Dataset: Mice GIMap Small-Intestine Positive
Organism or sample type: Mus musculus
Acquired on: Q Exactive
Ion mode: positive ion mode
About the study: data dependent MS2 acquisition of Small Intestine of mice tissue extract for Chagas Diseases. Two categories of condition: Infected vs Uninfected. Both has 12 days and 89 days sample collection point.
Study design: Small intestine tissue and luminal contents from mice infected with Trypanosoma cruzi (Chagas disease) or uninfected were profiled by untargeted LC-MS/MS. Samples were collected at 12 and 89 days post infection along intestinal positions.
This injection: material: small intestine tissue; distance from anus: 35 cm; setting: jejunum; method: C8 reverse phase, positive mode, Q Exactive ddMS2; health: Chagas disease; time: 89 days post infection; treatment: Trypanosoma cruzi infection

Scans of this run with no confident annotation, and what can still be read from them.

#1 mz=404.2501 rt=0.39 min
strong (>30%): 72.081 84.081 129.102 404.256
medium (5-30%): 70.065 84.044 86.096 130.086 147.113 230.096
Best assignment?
Small ions: 147.113 C6H15N2O2+, 130.086 C6H12NO2+, 129.102 C6H13N2O+, 86.096 C5H12N+, 84.081 C5H10N+, 84.044 C4H6NO+, 72.081 C4H10N+, 70.065 C4H8N+. Candidate ion formulas, none certain: C17H34N5O6+ (score 0.08, explains 87%). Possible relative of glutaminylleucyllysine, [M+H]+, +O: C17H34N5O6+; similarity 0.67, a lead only.

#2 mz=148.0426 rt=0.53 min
strong (>30%): 84.044 [C4H6NO+ (loss of CH4OS)] 85.084
medium (5-30%): 58.995 [C2H3S+ (loss of C3H7NO2)] 84.081 [C5H10N+ (loss of O2S)] 85.011 [C4H5S+ (loss of CH5NO2)] 92.057 102.055 [C4H8NO2+ (loss of CH2S)] 120.052 130.050 131.090
Best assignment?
Ion formula probably C5H10NO2S+. This spectrum alone may not be enough to confirm it. (p = 0.84)

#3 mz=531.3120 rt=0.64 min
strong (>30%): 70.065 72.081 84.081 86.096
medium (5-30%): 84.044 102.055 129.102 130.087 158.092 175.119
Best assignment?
Small ions: 158.092 C6H12N3O2+, 130.087 C6H12NO2+, 129.102 C6H13N2O+, 102.055 C4H8NO2+, 86.096 C5H12N+, 84.081 C5H10N+, 84.044 C4H6NO+, 72.081 C4H10N+, 70.065 C4H8N+.

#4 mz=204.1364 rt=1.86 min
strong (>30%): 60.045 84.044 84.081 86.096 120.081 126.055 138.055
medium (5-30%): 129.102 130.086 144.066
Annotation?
Small ions: 144.066 C6H10NO3+, 120.081 C8H10N+, 86.096 C5H12N+, 84.081 C5H10N+, 84.044 C4H6NO+, 60.045 C2H6NO+.

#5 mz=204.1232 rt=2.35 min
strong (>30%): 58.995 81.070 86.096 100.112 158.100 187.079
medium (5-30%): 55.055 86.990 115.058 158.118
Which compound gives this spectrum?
Ion formula probably C9H18NO4+.

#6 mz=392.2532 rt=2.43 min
strong (>30%): 70.065 [C4H8N+] 86.096 [C5H12N+] 120.081 [C8H10N+] 149.023 [C8H5O3+]
medium (5-30%): 72.081 [C4H10N+] 84.081 [C5H10N+] 116.071 [C5H10NO2+] 150.027 199.180 [C11H23N2O+] 233.165 [C14H21N2O+]
What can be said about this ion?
Tentatively Leu-Phe-Ile, CCC(C)C(NC(=O)C(Cc1ccccc1)NC(=O)C(N)CC(C)C)C(=O)O or a related isomer (C21H33N3O4, [M+H]+). (p = 0.52).
Ranked candidates for C21H33N3O4 [M+H]+: 0.09 Ile-Phe-Ile, CCC(C)C(N)C(=O)NC(Cc1ccccc1)C(=O)NC(C(=O)O)C(C)CC; 0.07 Leu-Phe-Ile, CCC(C)C(NC(=O)C(Cc1ccccc1)NC(=O)C(N)CC(C)C)C(=O)O; 0.05 Leu-Phe-Leu, CC(C)CC(N)C(=O)NC(Cc1ccccc1)C(=O)NC(CC(C)C)C(=O)O; 0.03 Ile-Phe-Leu, CCC(C)C(N)C(=O)NC(Cc1ccccc1)C(=O)NC(CC(C)C)C(=O)O; 0.76 not listed

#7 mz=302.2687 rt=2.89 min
strong (>30%): 57.070 [C4H9+] 69.070 [C5H9+] 88.076 [C4H10NO+] 106.086 [C4H12NO2+] 241.216 [C15H29O2+ (loss of C2H7NO)] 302.269 [C17H36NO3+ (precursor)]
medium (5-30%): 60.045 [C2H6NO+] 70.065 [C4H8N+] 71.086 [C5H11+] 81.070 [C6H9+]
Best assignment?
Ion formula probably C17H36NO3+. A better scan would help confirm this. (p = 0.76).
Ranked candidates for C17H35NO3 [M+H]+: 0.18 N,N-bis(2-hydroxyethyl)tridecanamide, CCCCCCCCCCCCC(=O)N(CCO)CCO; 0.82 not listed

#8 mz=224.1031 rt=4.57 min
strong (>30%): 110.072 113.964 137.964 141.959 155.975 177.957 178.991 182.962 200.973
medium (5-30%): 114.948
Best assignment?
Small ions: 110.072 C5H8N3+.

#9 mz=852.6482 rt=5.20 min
strong (>30%): 86.096 [C5H12N+] 184.073 [C5H15NO4P+]
medium (5-30%): 69.070 [C5H9+] 81.070 [C6H9+] 93.070 [C7H9+] 95.086 [C7H11+] 105.070 [C8H9+] 107.086 [C8H11+] 125.000 [C2H6O4P+] 197.081 [C10H13O4+]
Identity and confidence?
Ion formula probably C49H91NO8P+. This spectrum alone may not be enough to confirm it. (p = 0.68)

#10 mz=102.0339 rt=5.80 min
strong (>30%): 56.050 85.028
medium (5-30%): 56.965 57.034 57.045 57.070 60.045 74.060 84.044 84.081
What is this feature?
Unassigned.

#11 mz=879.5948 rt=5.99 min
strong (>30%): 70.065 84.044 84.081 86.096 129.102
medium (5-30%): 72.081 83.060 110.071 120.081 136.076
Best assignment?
Small ions: 136.076 C8H10NO+, 129.102 C6H13N2O+, 120.081 C8H10N+, 110.071 C5H8N3+, 86.096 C5H12N+, 84.081 C5H10N+, 84.044 C4H6NO+, 83.060 C4H7N2+, 72.081 C4H10N+, 70.065 C4H8N+.

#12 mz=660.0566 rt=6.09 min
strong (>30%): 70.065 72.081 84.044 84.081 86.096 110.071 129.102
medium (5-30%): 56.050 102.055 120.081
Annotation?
Small ions: 129.102 C6H13N2O+, 120.081 C8H10N+, 110.071 C5H8N3+, 102.055 C4H8NO2+, 86.096 C5H12N+, 84.081 C5H10N+, 84.044 C4H6NO+, 72.081 C4H10N+, 70.065 C4H8N+, 56.050 C3H6N+.

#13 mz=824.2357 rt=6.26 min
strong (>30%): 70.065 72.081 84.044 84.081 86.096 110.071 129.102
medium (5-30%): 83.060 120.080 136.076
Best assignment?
Small ions: 136.076 C8H10NO+, 129.102 C6H13N2O+, 120.080 C8H10N+, 110.071 C5H8N3+, 86.096 C5H12N+, 84.081 C5H10N+, 84.044 C4H6NO+, 83.060 C4H7N2+, 72.081 C4H10N+, 70.065 C4H8N+.
